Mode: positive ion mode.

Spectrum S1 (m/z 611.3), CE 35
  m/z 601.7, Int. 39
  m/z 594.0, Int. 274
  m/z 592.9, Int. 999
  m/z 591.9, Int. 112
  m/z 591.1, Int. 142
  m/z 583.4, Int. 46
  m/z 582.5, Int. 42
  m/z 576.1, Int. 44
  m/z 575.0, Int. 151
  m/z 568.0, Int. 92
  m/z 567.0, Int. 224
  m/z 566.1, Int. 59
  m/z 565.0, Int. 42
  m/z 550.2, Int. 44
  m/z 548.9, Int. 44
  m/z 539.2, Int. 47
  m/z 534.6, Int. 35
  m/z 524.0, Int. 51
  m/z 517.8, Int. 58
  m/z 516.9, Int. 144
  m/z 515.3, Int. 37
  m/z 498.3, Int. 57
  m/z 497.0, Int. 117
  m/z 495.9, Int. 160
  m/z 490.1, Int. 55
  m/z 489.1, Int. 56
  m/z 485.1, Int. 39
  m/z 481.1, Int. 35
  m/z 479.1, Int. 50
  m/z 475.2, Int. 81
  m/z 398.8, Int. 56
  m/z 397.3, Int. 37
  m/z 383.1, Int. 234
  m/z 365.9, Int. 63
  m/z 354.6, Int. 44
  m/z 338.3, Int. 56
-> Ion formula probably C29H48NaO12+. The call may need more than this one scan. Retention time: 2419 s.

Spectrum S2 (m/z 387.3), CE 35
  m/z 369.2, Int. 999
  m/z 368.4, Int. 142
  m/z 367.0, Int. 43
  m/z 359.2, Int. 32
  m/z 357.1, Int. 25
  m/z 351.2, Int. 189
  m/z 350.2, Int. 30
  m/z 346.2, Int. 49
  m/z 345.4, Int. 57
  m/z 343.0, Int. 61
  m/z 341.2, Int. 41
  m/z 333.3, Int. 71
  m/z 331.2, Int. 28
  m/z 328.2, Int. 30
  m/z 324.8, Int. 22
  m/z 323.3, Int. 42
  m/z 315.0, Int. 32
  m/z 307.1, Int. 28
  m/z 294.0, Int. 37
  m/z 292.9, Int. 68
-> Ion formula probably C24H35O4+. The call may need more than this one scan. Retention time: 3199 s.

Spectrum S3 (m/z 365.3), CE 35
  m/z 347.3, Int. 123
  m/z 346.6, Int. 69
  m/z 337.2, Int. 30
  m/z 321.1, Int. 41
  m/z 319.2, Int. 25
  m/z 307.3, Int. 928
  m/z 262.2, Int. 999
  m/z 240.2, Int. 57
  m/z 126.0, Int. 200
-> Ion formula probably C19H38N2NaO3+. The call may need more than this one scan. Confidence 0.53. Retention time: 3492 s.
Possible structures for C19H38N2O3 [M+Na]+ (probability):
Lauramidopropyl betaine, CCCCCCCCCCCC(=O)NCCC[N+](C)(C)CC(=O)[O-]: 0.42
something else: 0.58

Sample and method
Sample origin: Homo sapiens
MS platform: Thermo LTQ XL
Treatment: exercise on treadmill
Fraction: gel slice 9
Material: sweat
Method: gel loaded with 175ug_Peptide
Run details: chromatography: Reversed phase; Easy-Spray PepMap 50µm x 150µm, 100Å, 2µm
Data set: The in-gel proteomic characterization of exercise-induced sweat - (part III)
